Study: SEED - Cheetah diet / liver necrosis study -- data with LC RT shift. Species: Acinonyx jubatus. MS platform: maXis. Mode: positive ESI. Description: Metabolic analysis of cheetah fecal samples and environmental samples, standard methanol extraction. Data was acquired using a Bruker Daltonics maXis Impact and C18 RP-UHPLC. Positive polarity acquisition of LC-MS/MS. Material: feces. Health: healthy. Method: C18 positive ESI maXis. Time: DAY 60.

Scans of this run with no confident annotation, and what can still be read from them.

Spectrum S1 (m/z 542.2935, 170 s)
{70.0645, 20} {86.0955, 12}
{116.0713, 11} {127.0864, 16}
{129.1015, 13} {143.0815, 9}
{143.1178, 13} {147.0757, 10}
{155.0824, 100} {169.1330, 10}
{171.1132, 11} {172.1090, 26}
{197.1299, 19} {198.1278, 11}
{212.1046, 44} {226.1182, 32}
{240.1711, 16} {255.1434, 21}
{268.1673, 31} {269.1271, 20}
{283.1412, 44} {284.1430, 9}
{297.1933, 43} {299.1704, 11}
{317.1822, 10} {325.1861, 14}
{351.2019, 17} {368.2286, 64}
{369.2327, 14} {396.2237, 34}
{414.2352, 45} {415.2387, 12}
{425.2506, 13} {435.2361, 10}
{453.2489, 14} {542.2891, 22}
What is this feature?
By mass alone: 171.1132 C8H15N2O2+, 147.0757 C5H11N2O3+, 143.1178 C7H15N2O+, 143.0815 C6H11N2O2+, 127.0864 C6H11N2O+, 70.0645 C4H8N+. Commonly read as 70.0645 (proline immonium), though other structures fit. No confident formula. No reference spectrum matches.

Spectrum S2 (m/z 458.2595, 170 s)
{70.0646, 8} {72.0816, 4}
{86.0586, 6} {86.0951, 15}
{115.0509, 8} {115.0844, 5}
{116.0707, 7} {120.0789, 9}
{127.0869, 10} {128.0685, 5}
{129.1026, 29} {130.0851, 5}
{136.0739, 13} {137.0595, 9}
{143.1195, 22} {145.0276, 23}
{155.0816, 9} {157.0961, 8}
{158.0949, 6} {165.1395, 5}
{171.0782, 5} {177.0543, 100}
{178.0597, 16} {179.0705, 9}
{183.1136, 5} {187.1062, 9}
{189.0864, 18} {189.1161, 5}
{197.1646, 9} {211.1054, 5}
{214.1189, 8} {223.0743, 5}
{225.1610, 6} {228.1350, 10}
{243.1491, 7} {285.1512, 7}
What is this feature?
By mass alone: 155.0816 C7H11N2O2+, 129.1026 C6H13N2O+, 127.0869 C6H11N2O+, 116.0707 C5H10NO2+, 70.0646 C4H8N+. No confident formula. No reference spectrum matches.

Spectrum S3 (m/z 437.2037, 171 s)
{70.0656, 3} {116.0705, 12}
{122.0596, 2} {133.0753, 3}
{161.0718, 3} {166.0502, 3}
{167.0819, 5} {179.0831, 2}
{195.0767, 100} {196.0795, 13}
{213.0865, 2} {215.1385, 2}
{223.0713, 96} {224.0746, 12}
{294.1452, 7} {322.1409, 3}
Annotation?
Ion formula probably C20H29N4O7+.
Annotated peaks: 294.1452 C14H20N3O4+ (loss of C6H9NO3); 223.0713 C10H11N2O4+; 195.0767 C9H11N2O3+; 167.0819 C8H11N2O2+; 116.0705 C5H10NO2+

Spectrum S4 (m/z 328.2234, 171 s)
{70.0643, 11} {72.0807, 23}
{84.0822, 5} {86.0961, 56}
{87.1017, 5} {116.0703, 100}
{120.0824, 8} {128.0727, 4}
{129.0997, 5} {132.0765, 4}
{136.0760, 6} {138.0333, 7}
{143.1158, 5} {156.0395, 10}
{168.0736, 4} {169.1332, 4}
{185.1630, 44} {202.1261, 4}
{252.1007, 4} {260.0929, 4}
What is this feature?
[M+H]+ of C16H29N3O4; a weak lead is Leu-Val-Pro, CC(C)CC(N)C(=O)NC(C(=O)N1CCCC1C(=O)O)C(C)C or something close to it. Likely class: Carboxylic acids and derivatives.
Annotated peaks: 156.0395 C5H6N3O3+ (loss of C11H24O); 136.0760 C8H10NO+ (loss of C8H20N2O3); 132.0765 C4H10N3O2+ (loss of C12H20O2); 116.0703 C5H10NO2+; 86.0961 C5H12N+; 72.0807 C4H10N+; 70.0643 C4H8N+
Structure candidates for C16H29N3O4 [M+H]+, most likely first: 0.10 Ile-Val-Pro, CCC(C)C(N)C(=O)NC(C(=O)N1CCCC1C(=O)O)C(C)C; 0.08 Val-Ile-Pro, CCC(C)C(NC(=O)C(N)C(C)C)C(=O)N1CCCC1C(=O)O; 0.06 Leu-Val-Pro, CC(C)CC(N)C(=O)NC(C(=O)N1CCCC1C(=O)O)C(C)C; 0.04 Val-Leu-Pro, CC(C)CC(NC(=O)C(N)C(C)C)C(=O)N1CCCC1C(=O)O; 0.72 none of these

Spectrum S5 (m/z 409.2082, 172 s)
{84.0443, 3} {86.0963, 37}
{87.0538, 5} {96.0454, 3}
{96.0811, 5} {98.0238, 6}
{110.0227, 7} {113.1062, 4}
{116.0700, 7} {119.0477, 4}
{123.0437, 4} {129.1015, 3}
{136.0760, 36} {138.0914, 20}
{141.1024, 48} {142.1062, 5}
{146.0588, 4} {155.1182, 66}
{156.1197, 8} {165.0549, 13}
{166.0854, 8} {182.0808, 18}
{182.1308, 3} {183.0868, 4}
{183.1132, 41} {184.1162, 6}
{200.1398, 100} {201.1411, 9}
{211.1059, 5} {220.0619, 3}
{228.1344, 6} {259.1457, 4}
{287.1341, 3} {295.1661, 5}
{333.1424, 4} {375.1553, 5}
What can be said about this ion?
[M+H]+ of C19H28N4O6; a weak lead is Asn-Leu-Tyr, CC(C)CC(NC(=O)C(N)CC(N)=O)C(=O)NC(Cc1ccc(O)cc1)C(=O)O or something close to it. Likely class: Polypeptides.
Annotated peaks: 295.1661 C15H23N2O4+ (loss of C4H6N2O2); 228.1344 C10H18N3O3+ (loss of C9H11NO3); 200.1398 C9H18N3O2+; 183.1132 C9H15N2O2+; 182.0808 C9H12NO3+; 166.0854 C9H12NO2+; 165.0549 C9H9O3+; 155.1182 C8H15N2O+; 141.1024 C7H13N2O+; 138.0914 C8H12NO+; 136.0760 C8H10NO+; 116.0700 C5H10NO2+; 110.0227 C5H4NO2+; 98.0238 C4H4NO2+; 96.0811 C6H10N+; 86.0963 C5H12N+
Structure candidates for C19H28N4O6 [M+H]+, most likely first: 0.42 Asn-Leu-Tyr, CC(C)CC(NC(=O)C(N)CC(N)=O)C(=O)NC(Cc1ccc(O)cc1)C(=O)O; 0.10 Asn-Ile-Tyr, CCC(C)C(NC(=O)C(N)CC(N)=O)C(=O)NC(Cc1ccc(O)cc1)C(=O)O; 0.48 none of these

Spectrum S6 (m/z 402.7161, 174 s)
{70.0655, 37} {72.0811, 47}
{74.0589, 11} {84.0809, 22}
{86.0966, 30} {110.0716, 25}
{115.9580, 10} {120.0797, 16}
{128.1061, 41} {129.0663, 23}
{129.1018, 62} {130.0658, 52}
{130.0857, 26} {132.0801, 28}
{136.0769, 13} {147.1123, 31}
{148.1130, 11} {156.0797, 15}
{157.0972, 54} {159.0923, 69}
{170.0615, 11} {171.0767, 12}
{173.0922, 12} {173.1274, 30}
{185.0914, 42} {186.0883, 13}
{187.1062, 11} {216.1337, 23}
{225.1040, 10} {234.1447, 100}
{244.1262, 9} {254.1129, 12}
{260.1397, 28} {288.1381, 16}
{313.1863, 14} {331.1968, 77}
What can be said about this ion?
By mass alone: 173.0922 C7H13N2O3+, 171.0767 C7H11N2O3+, 157.0972 C7H13N2O2+, 147.1123 C6H15N2O2+, 132.0801 C9H10N+, 129.0663 C5H9N2O2+, 86.0966 C5H12N+, 84.0809 C5H10N+, 72.0811 C4H10N+, 70.0655 C4H8N+. Commonly read as 86.0966 (leucine or isoleucine immonium), 84.0809 (lysine or pipecolate immonium), 70.0655 (proline immonium), though other structures fit. No confident formula. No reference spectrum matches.

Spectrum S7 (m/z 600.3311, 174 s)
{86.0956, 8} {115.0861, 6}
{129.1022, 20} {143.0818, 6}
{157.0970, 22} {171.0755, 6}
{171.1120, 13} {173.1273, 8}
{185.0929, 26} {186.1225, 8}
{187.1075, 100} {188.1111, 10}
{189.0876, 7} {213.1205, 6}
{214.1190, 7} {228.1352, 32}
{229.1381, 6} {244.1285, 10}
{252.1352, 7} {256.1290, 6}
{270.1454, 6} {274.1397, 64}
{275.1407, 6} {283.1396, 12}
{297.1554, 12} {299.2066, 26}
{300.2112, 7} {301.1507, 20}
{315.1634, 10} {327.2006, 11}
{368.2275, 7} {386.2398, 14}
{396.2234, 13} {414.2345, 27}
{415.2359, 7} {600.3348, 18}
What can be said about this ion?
By mass alone: 157.0970 C7H13N2O2+, 143.0818 C6H11N2O2+, 129.1022 C6H13N2O+, 115.0861 C5H11N2O+. No confident formula. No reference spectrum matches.

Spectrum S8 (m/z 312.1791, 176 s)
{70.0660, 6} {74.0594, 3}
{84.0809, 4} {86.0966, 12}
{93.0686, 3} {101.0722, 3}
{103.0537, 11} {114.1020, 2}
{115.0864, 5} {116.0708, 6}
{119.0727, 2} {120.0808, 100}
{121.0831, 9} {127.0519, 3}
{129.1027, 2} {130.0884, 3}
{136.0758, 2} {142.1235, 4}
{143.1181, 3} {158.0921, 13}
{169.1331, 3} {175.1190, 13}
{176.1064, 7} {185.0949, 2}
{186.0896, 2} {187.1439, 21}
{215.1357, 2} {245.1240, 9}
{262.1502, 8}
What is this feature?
By mass alone: 120.0808 C8H10N+, 116.0708 C5H10NO2+, 115.0864 C5H11N2O+, 103.0537 C8H7+, 86.0966 C5H12N+. Commonly read as 120.0808 (phenylalanine immonium), though other structures fit. No confident formula. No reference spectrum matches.
